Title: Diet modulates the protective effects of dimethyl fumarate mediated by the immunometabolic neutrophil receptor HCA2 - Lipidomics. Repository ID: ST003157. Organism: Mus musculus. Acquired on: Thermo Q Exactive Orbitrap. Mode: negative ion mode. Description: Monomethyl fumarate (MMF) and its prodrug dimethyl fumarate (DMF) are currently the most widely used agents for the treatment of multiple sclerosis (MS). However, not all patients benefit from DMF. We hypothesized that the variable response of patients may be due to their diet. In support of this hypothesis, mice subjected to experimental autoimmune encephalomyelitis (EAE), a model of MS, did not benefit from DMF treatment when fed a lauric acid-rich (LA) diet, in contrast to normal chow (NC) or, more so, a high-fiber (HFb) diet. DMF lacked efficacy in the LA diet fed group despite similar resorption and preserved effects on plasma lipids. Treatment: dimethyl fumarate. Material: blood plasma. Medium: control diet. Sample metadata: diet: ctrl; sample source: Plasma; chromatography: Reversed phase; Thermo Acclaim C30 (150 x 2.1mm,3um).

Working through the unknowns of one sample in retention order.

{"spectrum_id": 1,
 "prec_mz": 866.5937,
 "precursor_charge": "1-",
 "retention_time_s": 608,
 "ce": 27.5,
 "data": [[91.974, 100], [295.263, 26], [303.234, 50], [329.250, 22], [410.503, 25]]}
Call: Ion formula probably C48H85NO10P-. Likely class: Glycerophospholipids.

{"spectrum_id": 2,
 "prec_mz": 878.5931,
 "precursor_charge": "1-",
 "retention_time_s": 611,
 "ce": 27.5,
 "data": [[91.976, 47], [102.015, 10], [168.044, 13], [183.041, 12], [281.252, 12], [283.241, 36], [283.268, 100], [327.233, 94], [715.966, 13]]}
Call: The ion is C49H85NO10P-. This scan alone may not settle the call.

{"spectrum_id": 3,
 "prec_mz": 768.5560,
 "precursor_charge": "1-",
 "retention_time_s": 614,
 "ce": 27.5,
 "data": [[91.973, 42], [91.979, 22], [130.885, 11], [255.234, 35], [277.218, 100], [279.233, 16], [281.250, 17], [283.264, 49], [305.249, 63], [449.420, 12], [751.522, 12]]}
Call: Likely formula C43H80NO8P ([M-H]-, ion C43H79NO8P-). Likely class: Glycerophospholipids.
Candidates for C43H80NO8P [M-H]-, with the chance of each: 29% PE-NMe2(18:3(9Z,12Z,15Z)/18:0), CCC=CCC=CCC=CCCCCCCCC(=O)OCC(COP(=O)(O)OCCN(C)C)OC(=O)CCCCCCCCCCCCCCCCC; 71% none of these

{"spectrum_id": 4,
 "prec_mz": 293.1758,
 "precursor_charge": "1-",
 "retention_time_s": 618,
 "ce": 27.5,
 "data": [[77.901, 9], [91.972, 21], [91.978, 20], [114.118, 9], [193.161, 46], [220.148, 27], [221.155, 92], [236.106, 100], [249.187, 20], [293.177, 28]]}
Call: [M-H]- of C17H26O4; probably CC(C)(C)C1=CC(O)(CCC(=O)O)C=C(C(C)(C)C)C1=O or a near isomer. Likely class: Prenol lipids.
Candidates for C17H26O4 [M-H]-, with the chance of each: 43% CC(C)(C)C1=CC(O)(CCC(=O)O)C=C(C(C)(C)C)C1=O; 57% none of these

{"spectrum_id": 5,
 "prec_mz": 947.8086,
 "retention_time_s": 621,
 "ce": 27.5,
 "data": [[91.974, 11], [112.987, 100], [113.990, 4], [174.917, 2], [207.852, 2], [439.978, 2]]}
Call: Ion formula probably C62H107O6-. Another ion of the same compound would help confirm this. The spectrum may be mixed.

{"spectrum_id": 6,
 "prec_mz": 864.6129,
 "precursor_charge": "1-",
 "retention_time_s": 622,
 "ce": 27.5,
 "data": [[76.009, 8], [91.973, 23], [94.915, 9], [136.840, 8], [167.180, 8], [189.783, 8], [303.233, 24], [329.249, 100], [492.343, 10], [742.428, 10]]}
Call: Likely the lipid PC O-40:6 (C48H86NO7P, [M+HCOO]-).

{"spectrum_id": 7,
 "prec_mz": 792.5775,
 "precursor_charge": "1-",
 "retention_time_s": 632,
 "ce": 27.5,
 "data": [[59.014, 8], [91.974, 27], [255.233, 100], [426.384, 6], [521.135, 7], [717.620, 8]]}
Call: Tentatively the lipid PC 33:0 (C41H82NO8P, [M+HCOO]-).

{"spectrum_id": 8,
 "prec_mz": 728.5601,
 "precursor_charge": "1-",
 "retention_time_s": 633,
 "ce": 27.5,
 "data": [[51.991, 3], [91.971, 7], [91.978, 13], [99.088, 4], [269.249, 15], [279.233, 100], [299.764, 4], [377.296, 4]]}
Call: Likely formula C41H80NO7P ([M-H]-, ion C41H79NO7P-). Likely class: Glycerophospholipids.

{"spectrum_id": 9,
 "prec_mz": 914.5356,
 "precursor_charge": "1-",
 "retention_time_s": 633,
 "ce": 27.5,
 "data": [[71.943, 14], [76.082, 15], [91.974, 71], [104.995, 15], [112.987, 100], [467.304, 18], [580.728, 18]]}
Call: Ion formula probably C45H80F3NO12P-. Another ion of the same compound would help confirm this.

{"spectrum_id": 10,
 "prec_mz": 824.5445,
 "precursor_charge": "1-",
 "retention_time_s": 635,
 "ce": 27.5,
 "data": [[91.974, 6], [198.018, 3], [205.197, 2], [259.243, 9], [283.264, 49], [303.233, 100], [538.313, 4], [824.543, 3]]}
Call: Likely formula C45H80NO10P ([M-H]-, ion C45H79NO10P-). Likely class: Glycerophospholipids.
Candidates for C45H80NO10P [M-H]-, with the chance of each: 9% CCCCCC=CCC=CCC=CCC=CCCCC(=O)OC(COC(=O)CCCCCCCCCCCCCCCCC)COP(=O)(O)OCCNCC(=O)O; 3% CCCCCC=CCC=CCC=CCC=CCCCC(=O)OC(COC(=O)CCCCCCCCCCCCCCCCC)COP(=O)(O)OCCNC(=O)OC (in silico); 88% none of these

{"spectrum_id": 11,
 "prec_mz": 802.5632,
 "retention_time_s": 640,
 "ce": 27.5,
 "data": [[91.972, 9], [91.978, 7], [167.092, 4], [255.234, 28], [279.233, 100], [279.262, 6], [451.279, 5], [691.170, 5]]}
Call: Tentatively the lipid PC 34:2 (C42H80NO8P, [M+HCOO]-).

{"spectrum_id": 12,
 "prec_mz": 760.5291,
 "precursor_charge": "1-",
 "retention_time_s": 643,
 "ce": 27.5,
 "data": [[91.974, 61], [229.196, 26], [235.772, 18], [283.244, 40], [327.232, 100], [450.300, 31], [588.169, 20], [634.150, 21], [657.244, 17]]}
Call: Likely formula C44H76NO7P ([M-H]-, ion C44H75NO7P-). Likely class: Glycerophospholipids.

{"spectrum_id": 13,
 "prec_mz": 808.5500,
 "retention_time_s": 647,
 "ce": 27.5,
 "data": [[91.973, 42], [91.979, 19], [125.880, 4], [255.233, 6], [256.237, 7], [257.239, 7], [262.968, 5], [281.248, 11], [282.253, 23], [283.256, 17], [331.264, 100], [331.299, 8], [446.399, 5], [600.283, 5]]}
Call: Ion formula probably C45H79NO9P-. Another ion of the same compound would help confirm this.

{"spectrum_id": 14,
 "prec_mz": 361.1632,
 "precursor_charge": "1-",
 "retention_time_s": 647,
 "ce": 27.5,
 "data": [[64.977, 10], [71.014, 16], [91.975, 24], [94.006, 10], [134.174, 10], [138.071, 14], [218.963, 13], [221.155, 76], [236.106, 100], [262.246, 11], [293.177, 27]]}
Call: Likely formula C17H26O4 ([M-H+HCOONa]-, ion C18H26NaO6-). Another ion of the same compound would help confirm this.

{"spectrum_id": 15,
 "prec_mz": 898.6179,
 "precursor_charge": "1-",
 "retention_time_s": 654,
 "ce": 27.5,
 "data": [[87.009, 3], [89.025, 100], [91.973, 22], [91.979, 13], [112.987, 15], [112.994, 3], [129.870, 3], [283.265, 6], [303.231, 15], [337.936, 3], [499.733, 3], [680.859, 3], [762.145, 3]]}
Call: Ion formula probably C49H89NO11P-. Another ion of the same compound would help confirm this.

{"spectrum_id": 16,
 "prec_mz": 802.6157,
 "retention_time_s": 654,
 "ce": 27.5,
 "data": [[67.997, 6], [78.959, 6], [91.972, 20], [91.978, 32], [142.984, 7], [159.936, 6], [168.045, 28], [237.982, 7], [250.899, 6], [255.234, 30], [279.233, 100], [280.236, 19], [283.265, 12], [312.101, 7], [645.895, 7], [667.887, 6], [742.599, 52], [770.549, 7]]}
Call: [M+HCOO]- of SM 38:2;O2, C43H85N2O6P. What was isolated is the M+1 isotope of that ion. The spectrum may be mixed.
